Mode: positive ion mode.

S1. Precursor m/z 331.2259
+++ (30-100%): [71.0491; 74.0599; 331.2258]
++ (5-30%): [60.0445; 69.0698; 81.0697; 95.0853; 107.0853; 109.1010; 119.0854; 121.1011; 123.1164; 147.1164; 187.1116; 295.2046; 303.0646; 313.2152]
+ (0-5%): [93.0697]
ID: C21H31O3+; most likely C21H30O3 as [M+H]+. No structure assigned. RT = 6.4 min

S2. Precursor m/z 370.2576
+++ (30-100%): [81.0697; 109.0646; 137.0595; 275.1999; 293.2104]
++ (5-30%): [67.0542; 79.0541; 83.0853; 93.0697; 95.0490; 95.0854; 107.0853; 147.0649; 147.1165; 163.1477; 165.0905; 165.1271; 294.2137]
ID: C20H36NO5+; most likely C20H32O5 as [M+NH4]+. No structure assigned. RT = 6.5 min.
Annotated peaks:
- 293.2104 C18H29O3+ loss of C2H7NO2
- 275.1999 C18H27O2+ loss of C2H9NO3
- 165.1271 C11H17O+
- 165.0905 C10H13O2+
- 163.1477 C12H19+
- 147.1165 C11H15+
- 147.0649 C6H11O4+
- 137.0595 C8H9O2+
- 109.0646 C7H9O+
- 107.0853 C8H11+
- 95.0854 C7H11+
- 95.0490 C6H7O+
- 93.0697 C7H9+
- 83.0853 C6H11+
- 81.0697 C6H9+
- 79.0541 C6H7+
- 67.0542 C5H7+

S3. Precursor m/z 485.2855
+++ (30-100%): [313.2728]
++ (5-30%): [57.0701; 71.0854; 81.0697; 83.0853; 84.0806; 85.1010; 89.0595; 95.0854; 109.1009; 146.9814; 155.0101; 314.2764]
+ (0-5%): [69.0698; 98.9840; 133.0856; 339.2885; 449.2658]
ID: Tentatively the lipid LPG 16:0 (C22H45O9P, [M+H]+). RT = 6.5 min.
Annotated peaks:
- 449.2658 C22H42O7P+ loss of 2 H2O
- 313.2728 C19H37O3+
- 155.0101 C3H8O5P+
- 109.1009 C8H13+
- 98.9840 H4O4P+
- 95.0854 C7H11+
- 89.0595 C4H9O2+
- 85.1010 C6H13+
- 83.0853 C6H11+
- 81.0697 C6H9+
- 71.0854 C5H11+
- 69.0698 C5H9+
- 57.0701 C4H9+

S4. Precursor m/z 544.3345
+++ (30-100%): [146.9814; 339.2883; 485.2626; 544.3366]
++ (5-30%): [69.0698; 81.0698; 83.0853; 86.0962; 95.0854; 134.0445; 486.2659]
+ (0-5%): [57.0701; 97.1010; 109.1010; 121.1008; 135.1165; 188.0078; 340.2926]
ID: Likely the lipid LPC 18:1 (C26H52NO7P, [M+Na]+). RT = 6.5 min.
Annotated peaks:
- 544.3366 C26H52NNaO7P+ (precursor)
- 485.2626 C23H43NaO7P+ loss of C3H9N
- 339.2883 C21H39O3+
- 188.0078 C4H8NNaO4P+
- 146.9814 C2H5NaO4P+
- 135.1165 C10H15+
- 134.0445 C4H8NO4+
- 109.1010 C8H13+
- 97.1010 C7H13+
- 95.0854 C7H11+
- 86.0962 C5H12N+
- 83.0853 C6H11+
- 81.0698 C6H9+
- 69.0698 C5H9+

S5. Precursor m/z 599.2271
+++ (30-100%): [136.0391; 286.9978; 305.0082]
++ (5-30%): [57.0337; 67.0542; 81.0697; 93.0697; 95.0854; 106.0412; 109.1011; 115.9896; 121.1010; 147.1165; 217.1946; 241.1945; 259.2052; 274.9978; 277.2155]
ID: Ranked ion formulas (unconfirmed): C23H39N2O16+, score 0.74. If C23H39N2O16+: fragment formulas: 277.2155 C18H29O2+, 259.2052 C18H27O+, 241.1945 C18H25+, 217.1946 C16H25+, 147.1165 C11H15+, 136.0391 C7H6NO2+, 109.1011 C8H13+, 95.0854 C7H11+, 93.0697 C7H9+, 81.0697 C6H9+, 67.0542 C5H7+, 57.0337 C3H5O+. RT = 6.5 min

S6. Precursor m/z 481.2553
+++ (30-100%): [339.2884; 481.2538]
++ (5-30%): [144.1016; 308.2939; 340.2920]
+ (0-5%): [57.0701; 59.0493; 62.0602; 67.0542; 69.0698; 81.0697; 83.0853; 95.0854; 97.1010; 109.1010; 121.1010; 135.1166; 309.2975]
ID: The ion is C27H38NaO6+. This ion alone may not settle the call. RT = 6.5 min

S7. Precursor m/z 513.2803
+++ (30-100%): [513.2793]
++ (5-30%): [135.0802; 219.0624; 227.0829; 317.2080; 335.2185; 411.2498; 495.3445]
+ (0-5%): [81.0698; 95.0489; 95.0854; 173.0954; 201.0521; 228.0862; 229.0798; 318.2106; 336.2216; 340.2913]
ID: C28H42NaO7+; most likely C28H42O7 as [M+Na]+. No structure assigned. This scan alone may not settle the call. RT = 6.6 min.
Annotated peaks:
- 513.2793 C28H42NaO7+ (precursor)
- 411.2498 C24H36NaO4+
- 335.2185 C18H32NaO4+
- 317.2080 C18H30NaO3+
- 219.0624 C10H12NaO4+
- 201.0521 C10H10NaO3+
- 173.0954 C12H13O+
- 135.0802 C9H11O+
- 95.0854 C7H11+
- 95.0489 C6H7O+
- 81.0698 C6H9+

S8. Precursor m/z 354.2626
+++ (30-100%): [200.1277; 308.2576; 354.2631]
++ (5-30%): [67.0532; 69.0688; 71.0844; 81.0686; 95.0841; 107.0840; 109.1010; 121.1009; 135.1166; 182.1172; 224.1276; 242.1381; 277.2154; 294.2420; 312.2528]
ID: C20H36NO4+; most likely C20H35NO4 as [M+H]+. No structure assigned. RT = 6.6 min.
Annotated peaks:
- 354.2631 C20H36NO4+ (precursor)
- 312.2528 C18H34NO3+ loss of C2H2O
- 308.2576 C19H34NO2+ loss of CH2O2
- 294.2420 C18H32NO2+ loss of C2H4O2
- 277.2154 C18H29O2+ loss of C2H7NO2
- 242.1381 C12H20NO4+
- 224.1276 C12H18NO3+
- 200.1277 C10H18NO3+
- 182.1172 C10H16NO2+
- 135.1166 C10H15+
- 109.1010 C8H13+
- 71.0844 C5H11+
- 69.0688 C5H9+
- 67.0532 C5H7+

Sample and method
Organism: Alternaria
Mass spectrometer: Q Exactive
Study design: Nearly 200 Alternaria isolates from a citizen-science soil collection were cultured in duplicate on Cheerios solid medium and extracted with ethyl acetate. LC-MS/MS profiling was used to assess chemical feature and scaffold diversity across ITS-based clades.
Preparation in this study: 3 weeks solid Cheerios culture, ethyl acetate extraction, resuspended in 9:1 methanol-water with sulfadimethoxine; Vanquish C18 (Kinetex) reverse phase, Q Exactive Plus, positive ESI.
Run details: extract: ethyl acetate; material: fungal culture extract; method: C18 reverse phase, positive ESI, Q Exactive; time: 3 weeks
Title: Chemical and Genetic Fungal Diversity
